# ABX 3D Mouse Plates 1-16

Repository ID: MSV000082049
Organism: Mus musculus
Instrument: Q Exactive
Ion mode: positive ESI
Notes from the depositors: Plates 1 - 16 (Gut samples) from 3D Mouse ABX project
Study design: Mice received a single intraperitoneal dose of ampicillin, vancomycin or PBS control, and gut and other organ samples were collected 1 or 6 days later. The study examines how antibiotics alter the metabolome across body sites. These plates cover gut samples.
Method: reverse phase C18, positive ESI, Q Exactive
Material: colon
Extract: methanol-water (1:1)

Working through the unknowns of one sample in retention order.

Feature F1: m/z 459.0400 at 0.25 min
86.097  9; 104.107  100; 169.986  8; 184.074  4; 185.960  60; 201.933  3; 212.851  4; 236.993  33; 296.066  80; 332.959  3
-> Small ions: 104.107 C5H14NO+, 86.097 C5H12N+. Commonly read as 104.107 (choline), though other structures fit.

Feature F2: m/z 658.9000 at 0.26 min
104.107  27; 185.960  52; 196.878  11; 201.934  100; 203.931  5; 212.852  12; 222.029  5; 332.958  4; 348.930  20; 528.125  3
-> Reads as inorganic or metal-containing ion.

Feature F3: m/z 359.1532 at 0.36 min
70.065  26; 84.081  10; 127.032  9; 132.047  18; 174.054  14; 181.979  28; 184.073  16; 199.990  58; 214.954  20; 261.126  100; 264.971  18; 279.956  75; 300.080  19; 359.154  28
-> Ion formula C12H24N4NaO7+; adduct and structure open. This ion alone may not settle the call. Much of the strong signal is not assigned to this ion.

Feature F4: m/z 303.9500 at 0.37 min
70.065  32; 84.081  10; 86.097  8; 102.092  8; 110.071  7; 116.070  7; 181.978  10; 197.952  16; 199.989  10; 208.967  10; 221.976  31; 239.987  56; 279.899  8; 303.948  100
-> Reads as inorganic or metal-containing ion.

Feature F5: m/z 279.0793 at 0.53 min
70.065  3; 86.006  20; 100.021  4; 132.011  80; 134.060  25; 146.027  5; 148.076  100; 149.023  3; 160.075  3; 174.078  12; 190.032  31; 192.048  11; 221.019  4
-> [M+H]+ of C13H14N2O3S; best candidate, uncertain: O=C(O)C1CSC(Cc2c[nH]c3ccc(O)cc23)N1.
Annotated peaks: 192.048 C10H10NOS+ (loss of C3H5NO2); 190.032 C10H8NOS+ (loss of C3H7NO2); 174.078 C10H10N2O+•; 148.076 C9H10NO+ (loss of C4H5NO2S); 146.027 C5H8NO2S+ (loss of C8H7NO); 134.060 C8H8NO+ (loss of C5H7NO2S); 132.011 C4H6NO2S+ (loss of C9H9NO); 100.021 C4H6NS+ (loss of C9H9NO3); 86.006 C3H4NS+ (loss of C10H11NO3)
Possible structures for C13H14N2O3S [M+H]+ (probability): O=C(O)C1CSC(Cc2c[nH]c3ccc(O)cc23)N1 (0.65); other (0.35)

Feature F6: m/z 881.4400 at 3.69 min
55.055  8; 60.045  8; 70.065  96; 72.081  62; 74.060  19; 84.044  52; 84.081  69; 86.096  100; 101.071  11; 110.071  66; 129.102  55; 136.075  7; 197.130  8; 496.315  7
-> Best ion formula, uncertain: C43H61N8O12+. This ion alone may not settle the call.
Annotated peaks: 136.075 C8H10NO+; 129.102 C6H13N2O+; 110.071 C5H8N3+; 101.071 C4H9N2O+; 86.096 C5H12N+; 84.081 C5H10N+; 84.044 C4H6NO+; 74.060 C3H8NO+; 72.081 C4H10N+; 70.065 C4H8N+; 60.045 C2H6NO+; 55.055 C4H7+

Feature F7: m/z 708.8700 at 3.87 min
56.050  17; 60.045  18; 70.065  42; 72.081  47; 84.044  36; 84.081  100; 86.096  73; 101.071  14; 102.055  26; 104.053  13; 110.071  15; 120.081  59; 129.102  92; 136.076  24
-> Small ions: 136.076 C8H10NO+, 129.102 C6H13N2O+, 120.081 C8H10N+, 110.071 C5H8N3+, 102.055 C4H8NO2+, 101.071 C4H9N2O+, 86.096 C5H12N+, 84.081 C5H10N+, 84.044 C4H6NO+, 72.081 C4H10N+, 70.065 C4H8N+, 60.045 C2H6NO+, 56.050 C3H6N+. Commonly read as 136.076 (tyrosine immonium), 120.081 (phenylalanine immonium), 110.071 (histidine immonium), though other structures fit.

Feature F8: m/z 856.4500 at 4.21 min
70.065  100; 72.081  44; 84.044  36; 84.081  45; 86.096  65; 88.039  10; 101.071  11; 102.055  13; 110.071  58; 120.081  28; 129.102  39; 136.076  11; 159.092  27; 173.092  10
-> Small ions: 173.092 C7H13N2O3+, 159.092 C10H11N2+, 136.076 C8H10NO+, 129.102 C6H13N2O+, 120.081 C8H10N+, 110.071 C5H8N3+, 102.055 C4H8NO2+, 101.071 C4H9N2O+, 88.039 C3H6NO2+, 86.096 C5H12N+, 84.081 C5H10N+, 84.044 C4H6NO+, 72.081 C4H10N+, 70.065 C4H8N+. Commonly read as 159.092 (tryptophan immonium), 120.081 (phenylalanine immonium), 110.071 (histidine immonium), though other structures fit.

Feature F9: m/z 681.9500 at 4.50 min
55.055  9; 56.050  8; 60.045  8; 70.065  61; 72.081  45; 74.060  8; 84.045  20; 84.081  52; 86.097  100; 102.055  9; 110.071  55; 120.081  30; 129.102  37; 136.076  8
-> Small ions: 136.076 C8H10NO+, 129.102 C6H13N2O+, 120.081 C8H10N+, 110.071 C5H8N3+, 102.055 C4H8NO2+, 86.097 C5H12N+, 84.081 C5H10N+, 84.045 C4H6NO+, 74.060 C3H8NO+, 72.081 C4H10N+, 70.065 C4H8N+, 60.045 C2H6NO+, 56.050 C3H6N+, 55.055 C4H7+. Commonly read as 120.081 (phenylalanine immonium), 110.071 (histidine immonium), 86.097 (leucine or isoleucine immonium), though other structures fit.

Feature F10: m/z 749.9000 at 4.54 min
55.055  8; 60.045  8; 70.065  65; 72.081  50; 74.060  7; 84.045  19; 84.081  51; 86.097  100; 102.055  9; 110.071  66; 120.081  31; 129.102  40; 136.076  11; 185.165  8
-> Small ions: 136.076 C8H10NO+, 129.102 C6H13N2O+, 120.081 C8H10N+, 110.071 C5H8N3+, 102.055 C4H8NO2+, 86.097 C5H12N+, 84.081 C5H10N+, 84.045 C4H6NO+, 74.060 C3H8NO+, 72.081 C4H10N+, 70.065 C4H8N+, 60.045 C2H6NO+, 55.055 C4H7+. Commonly read as 120.081 (phenylalanine immonium), 110.071 (histidine immonium), 86.097 (leucine or isoleucine immonium), though other structures fit.

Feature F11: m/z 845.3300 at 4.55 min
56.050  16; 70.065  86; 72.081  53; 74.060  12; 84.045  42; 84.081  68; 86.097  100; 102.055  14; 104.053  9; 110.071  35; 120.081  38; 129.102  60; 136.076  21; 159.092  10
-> Small ions: 159.092 C10H11N2+, 136.076 C8H10NO+, 129.102 C6H13N2O+, 120.081 C8H10N+, 110.071 C5H8N3+, 102.055 C4H8NO2+, 86.097 C5H12N+, 84.081 C5H10N+, 84.045 C4H6NO+, 74.060 C3H8NO+, 72.081 C4H10N+, 70.065 C4H8N+, 56.050 C3H6N+. Commonly read as 136.076 (tyrosine immonium), 120.081 (phenylalanine immonium), 110.071 (histidine immonium), though other structures fit.

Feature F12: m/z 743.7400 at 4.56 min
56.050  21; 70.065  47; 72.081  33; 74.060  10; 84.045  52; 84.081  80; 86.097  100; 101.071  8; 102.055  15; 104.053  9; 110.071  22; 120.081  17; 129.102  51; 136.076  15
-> Small ions: 136.076 C8H10NO+, 129.102 C6H13N2O+, 120.081 C8H10N+, 110.071 C5H8N3+, 102.055 C4H8NO2+, 101.071 C4H9N2O+, 86.097 C5H12N+, 84.081 C5H10N+, 84.045 C4H6NO+, 74.060 C3H8NO+, 72.081 C4H10N+, 70.065 C4H8N+, 56.050 C3H6N+. Commonly read as 120.081 (phenylalanine immonium), 110.071 (histidine immonium), 86.097 (leucine or isoleucine immonium), though other structures fit. Candidate ion formulas, none certain: C49H95N2O2+ (score 0.39, explains 89%).

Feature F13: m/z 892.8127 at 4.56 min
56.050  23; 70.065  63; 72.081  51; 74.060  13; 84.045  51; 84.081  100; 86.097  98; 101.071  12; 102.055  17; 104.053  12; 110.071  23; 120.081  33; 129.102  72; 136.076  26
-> Small ions: 136.076 C8H10NO+, 129.102 C6H13N2O+, 120.081 C8H10N+, 110.071 C5H8N3+, 102.055 C4H8NO2+, 101.071 C4H9N2O+, 86.097 C5H12N+, 84.081 C5H10N+, 84.045 C4H6NO+, 74.060 C3H8NO+, 72.081 C4H10N+, 70.065 C4H8N+, 56.050 C3H6N+. Commonly read as 136.076 (tyrosine immonium), 120.081 (phenylalanine immonium), 110.071 (histidine immonium), though other structures fit.

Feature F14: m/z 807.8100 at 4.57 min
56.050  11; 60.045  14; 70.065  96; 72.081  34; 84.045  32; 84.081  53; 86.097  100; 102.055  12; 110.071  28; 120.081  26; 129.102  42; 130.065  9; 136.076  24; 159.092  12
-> Small ions: 159.092 C10H11N2+, 136.076 C8H10NO+, 130.065 C9H8N+, 129.102 C6H13N2O+, 120.081 C8H10N+, 110.071 C5H8N3+, 102.055 C4H8NO2+, 86.097 C5H12N+, 84.081 C5H10N+, 84.045 C4H6NO+, 72.081 C4H10N+, 70.065 C4H8N+, 60.045 C2H6NO+, 56.050 C3H6N+. Commonly read as 136.076 (tyrosine immonium), 120.081 (phenylalanine immonium), 110.071 (histidine immonium), though other structures fit.

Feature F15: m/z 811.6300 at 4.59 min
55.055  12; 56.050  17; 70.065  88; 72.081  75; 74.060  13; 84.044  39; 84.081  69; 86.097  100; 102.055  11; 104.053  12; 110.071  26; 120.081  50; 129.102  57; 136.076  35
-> Small ions: 136.076 C8H10NO+, 129.102 C6H13N2O+, 120.081 C8H10N+, 110.071 C5H8N3+, 102.055 C4H8NO2+, 86.097 C5H12N+, 84.081 C5H10N+, 84.044 C4H6NO+, 74.060 C3H8NO+, 72.081 C4H10N+, 70.065 C4H8N+, 56.050 C3H6N+, 55.055 C4H7+. Commonly read as 136.076 (tyrosine immonium), 120.081 (phenylalanine immonium), 110.071 (histidine immonium), though other structures fit.

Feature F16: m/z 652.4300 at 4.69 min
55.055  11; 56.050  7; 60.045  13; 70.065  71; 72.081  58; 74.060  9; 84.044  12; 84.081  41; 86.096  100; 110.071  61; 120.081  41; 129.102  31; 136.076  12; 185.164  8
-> Small ions: 136.076 C8H10NO+, 129.102 C6H13N2O+, 120.081 C8H10N+, 110.071 C5H8N3+, 86.096 C5H12N+, 84.081 C5H10N+, 84.044 C4H6NO+, 74.060 C3H8NO+, 72.081 C4H10N+, 70.065 C4H8N+, 60.045 C2H6NO+, 56.050 C3H6N+, 55.055 C4H7+. Commonly read as 120.081 (phenylalanine immonium), 110.071 (histidine immonium), 86.096 (leucine or isoleucine immonium), though other structures fit.

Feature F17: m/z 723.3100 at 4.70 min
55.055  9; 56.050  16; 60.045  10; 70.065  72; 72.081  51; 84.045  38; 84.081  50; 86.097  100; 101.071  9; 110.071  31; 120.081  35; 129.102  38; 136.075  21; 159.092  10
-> Small ions: 159.092 C10H11N2+, 136.075 C8H10NO+, 129.102 C6H13N2O+, 120.081 C8H10N+, 110.071 C5H8N3+, 101.071 C4H9N2O+, 86.097 C5H12N+, 84.081 C5H10N+, 84.045 C4H6NO+, 72.081 C4H10N+, 70.065 C4H8N+, 60.045 C2H6NO+, 56.050 C3H6N+, 55.055 C4H7+. Commonly read as 136.075 (tyrosine immonium), 120.081 (phenylalanine immonium), 110.071 (histidine immonium), though other structures fit.

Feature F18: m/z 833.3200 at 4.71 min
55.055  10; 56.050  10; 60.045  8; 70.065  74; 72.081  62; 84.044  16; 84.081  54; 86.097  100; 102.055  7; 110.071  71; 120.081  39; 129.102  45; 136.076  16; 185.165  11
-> Small ions: 136.076 C8H10NO+, 129.102 C6H13N2O+, 120.081 C8H10N+, 110.071 C5H8N3+, 102.055 C4H8NO2+, 86.097 C5H12N+, 84.081 C5H10N+, 84.044 C4H6NO+, 72.081 C4H10N+, 70.065 C4H8N+, 60.045 C2H6NO+, 56.050 C3H6N+, 55.055 C4H7+. Commonly read as 136.076 (tyrosine immonium), 120.081 (phenylalanine immonium), 110.071 (histidine immonium), though other structures fit.

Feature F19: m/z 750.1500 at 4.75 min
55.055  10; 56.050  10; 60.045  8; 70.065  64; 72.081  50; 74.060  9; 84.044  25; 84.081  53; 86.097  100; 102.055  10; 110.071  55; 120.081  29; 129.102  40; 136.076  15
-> Small ions: 136.076 C8H10NO+, 129.102 C6H13N2O+, 120.081 C8H10N+, 110.071 C5H8N3+, 102.055 C4H8NO2+, 86.097 C5H12N+, 84.081 C5H10N+, 84.044 C4H6NO+, 74.060 C3H8NO+, 72.081 C4H10N+, 70.065 C4H8N+, 60.045 C2H6NO+, 56.050 C3H6N+, 55.055 C4H7+. Commonly read as 120.081 (phenylalanine immonium), 110.071 (histidine immonium), 86.097 (leucine or isoleucine immonium), though other structures fit.

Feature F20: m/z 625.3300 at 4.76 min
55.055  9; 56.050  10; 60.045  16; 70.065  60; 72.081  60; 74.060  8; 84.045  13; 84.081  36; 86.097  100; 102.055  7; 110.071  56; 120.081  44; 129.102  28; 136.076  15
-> Small ions: 136.076 C8H10NO+, 129.102 C6H13N2O+, 120.081 C8H10N+, 110.071 C5H8N3+, 102.055 C4H8NO2+, 86.097 C5H12N+, 84.081 C5H10N+, 84.045 C4H6NO+, 74.060 C3H8NO+, 72.081 C4H10N+, 70.065 C4H8N+, 60.045 C2H6NO+, 56.050 C3H6N+, 55.055 C4H7+. Commonly read as 120.081 (phenylalanine immonium), 110.071 (histidine immonium), 86.097 (leucine or isoleucine immonium), though other structures fit.

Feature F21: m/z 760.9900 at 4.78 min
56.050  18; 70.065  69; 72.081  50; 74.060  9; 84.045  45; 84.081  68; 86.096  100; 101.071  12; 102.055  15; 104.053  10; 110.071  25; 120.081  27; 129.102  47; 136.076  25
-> Small ions: 136.076 C8H10NO+, 129.102 C6H13N2O+, 120.081 C8H10N+, 110.071 C5H8N3+, 102.055 C4H8NO2+, 101.071 C4H9N2O+, 86.096 C5H12N+, 84.081 C5H10N+, 84.045 C4H6NO+, 74.060 C3H8NO+, 72.081 C4H10N+, 70.065 C4H8N+, 56.050 C3H6N+. Commonly read as 136.076 (tyrosine immonium), 120.081 (phenylalanine immonium), 110.071 (histidine immonium), though other structures fit.

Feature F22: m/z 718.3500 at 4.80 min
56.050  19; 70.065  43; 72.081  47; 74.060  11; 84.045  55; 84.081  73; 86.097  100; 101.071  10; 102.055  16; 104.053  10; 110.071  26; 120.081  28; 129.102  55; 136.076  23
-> Small ions: 136.076 C8H10NO+, 129.102 C6H13N2O+, 120.081 C8H10N+, 110.071 C5H8N3+, 102.055 C4H8NO2+, 101.071 C4H9N2O+, 86.097 C5H12N+, 84.081 C5H10N+, 84.045 C4H6NO+, 74.060 C3H8NO+, 72.081 C4H10N+, 70.065 C4H8N+, 56.050 C3H6N+. Commonly read as 136.076 (tyrosine immonium), 120.081 (phenylalanine immonium), 110.071 (histidine immonium), though other structures fit.

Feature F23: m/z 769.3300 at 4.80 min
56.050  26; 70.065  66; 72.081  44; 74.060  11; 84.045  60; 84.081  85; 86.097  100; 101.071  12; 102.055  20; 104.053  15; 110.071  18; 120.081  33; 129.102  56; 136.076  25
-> Small ions: 136.076 C8H10NO+, 129.102 C6H13N2O+, 120.081 C8H10N+, 110.071 C5H8N3+, 102.055 C4H8NO2+, 101.071 C4H9N2O+, 86.097 C5H12N+, 84.081 C5H10N+, 84.045 C4H6NO+, 74.060 C3H8NO+, 72.081 C4H10N+, 70.065 C4H8N+, 56.050 C3H6N+. Commonly read as 136.076 (tyrosine immonium), 120.081 (phenylalanine immonium), 110.071 (histidine immonium), though other structures fit.

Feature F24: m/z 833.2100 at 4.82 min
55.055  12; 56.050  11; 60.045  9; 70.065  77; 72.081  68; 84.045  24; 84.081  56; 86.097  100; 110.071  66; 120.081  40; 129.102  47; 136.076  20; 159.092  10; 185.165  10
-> Small ions: 159.092 C10H11N2+, 136.076 C8H10NO+, 129.102 C6H13N2O+, 120.081 C8H10N+, 110.071 C5H8N3+, 86.097 C5H12N+, 84.081 C5H10N+, 84.045 C4H6NO+, 72.081 C4H10N+, 70.065 C4H8N+, 60.045 C2H6NO+, 56.050 C3H6N+, 55.055 C4H7+. Commonly read as 136.076 (tyrosine immonium), 120.081 (phenylalanine immonium), 110.071 (histidine immonium), though other structures fit.

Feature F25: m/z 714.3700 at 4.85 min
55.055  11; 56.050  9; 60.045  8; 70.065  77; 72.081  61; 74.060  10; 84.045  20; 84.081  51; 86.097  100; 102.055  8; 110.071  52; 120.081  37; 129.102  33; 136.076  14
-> Small ions: 136.076 C8H10NO+, 129.102 C6H13N2O+, 120.081 C8H10N+, 110.071 C5H8N3+, 102.055 C4H8NO2+, 86.097 C5H12N+, 84.081 C5H10N+, 84.045 C4H6NO+, 74.060 C3H8NO+, 72.081 C4H10N+, 70.065 C4H8N+, 60.045 C2H6NO+, 56.050 C3H6N+, 55.055 C4H7+. Commonly read as 120.081 (phenylalanine immonium), 110.071 (histidine immonium), 86.097 (leucine or isoleucine immonium), though other structures fit.

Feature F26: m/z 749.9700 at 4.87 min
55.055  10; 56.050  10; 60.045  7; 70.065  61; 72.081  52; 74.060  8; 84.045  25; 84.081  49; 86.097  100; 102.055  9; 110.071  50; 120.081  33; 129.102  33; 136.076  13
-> Small ions: 136.076 C8H10NO+, 129.102 C6H13N2O+, 120.081 C8H10N+, 110.071 C5H8N3+, 102.055 C4H8NO2+, 86.097 C5H12N+, 84.081 C5H10N+, 84.045 C4H6NO+, 74.060 C3H8NO+, 72.081 C4H10N+, 70.065 C4H8N+, 60.045 C2H6NO+, 56.050 C3H6N+, 55.055 C4H7+. Commonly read as 120.081 (phenylalanine immonium), 110.071 (histidine immonium), 86.097 (leucine or isoleucine immonium), though other structures fit.

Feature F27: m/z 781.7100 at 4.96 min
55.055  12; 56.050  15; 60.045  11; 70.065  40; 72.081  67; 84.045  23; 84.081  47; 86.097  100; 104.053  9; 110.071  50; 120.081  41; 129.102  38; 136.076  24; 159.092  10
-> Small ions: 159.092 C10H11N2+, 136.076 C8H10NO+, 129.102 C6H13N2O+, 120.081 C8H10N+, 110.071 C5H8N3+, 86.097 C5H12N+, 84.081 C5H10N+, 84.045 C4H6NO+, 72.081 C4H10N+, 70.065 C4H8N+, 60.045 C2H6NO+, 56.050 C3H6N+, 55.055 C4H7+. Commonly read as 136.076 (tyrosine immonium), 120.081 (phenylalanine immonium), 110.071 (histidine immonium), though other structures fit.

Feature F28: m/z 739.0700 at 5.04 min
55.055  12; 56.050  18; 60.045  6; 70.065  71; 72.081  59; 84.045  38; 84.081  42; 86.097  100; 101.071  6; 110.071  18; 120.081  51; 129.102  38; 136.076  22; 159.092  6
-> Small ions: 159.092 C10H11N2+, 136.076 C8H10NO+, 129.102 C6H13N2O+, 120.081 C8H10N+, 110.071 C5H8N3+, 101.071 C4H9N2O+, 86.097 C5H12N+, 84.081 C5H10N+, 84.045 C4H6NO+, 72.081 C4H10N+, 70.065 C4H8N+, 60.045 C2H6NO+, 56.050 C3H6N+, 55.055 C4H7+. Commonly read as 136.076 (tyrosine immonium), 120.081 (phenylalanine immonium), 110.071 (histidine immonium), though other structures fit.

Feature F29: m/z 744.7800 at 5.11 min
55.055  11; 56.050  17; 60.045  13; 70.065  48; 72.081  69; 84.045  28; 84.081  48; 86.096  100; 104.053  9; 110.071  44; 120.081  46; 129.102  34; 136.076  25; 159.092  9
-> Small ions: 159.092 C10H11N2+, 136.076 C8H10NO+, 129.102 C6H13N2O+, 120.081 C8H10N+, 110.071 C5H8N3+, 86.096 C5H12N+, 84.081 C5H10N+, 84.045 C4H6NO+, 72.081 C4H10N+, 70.065 C4H8N+, 60.045 C2H6NO+, 56.050 C3H6N+, 55.055 C4H7+. Commonly read as 136.076 (tyrosine immonium), 120.081 (phenylalanine immonium), 110.071 (histidine immonium), though other structures fit.
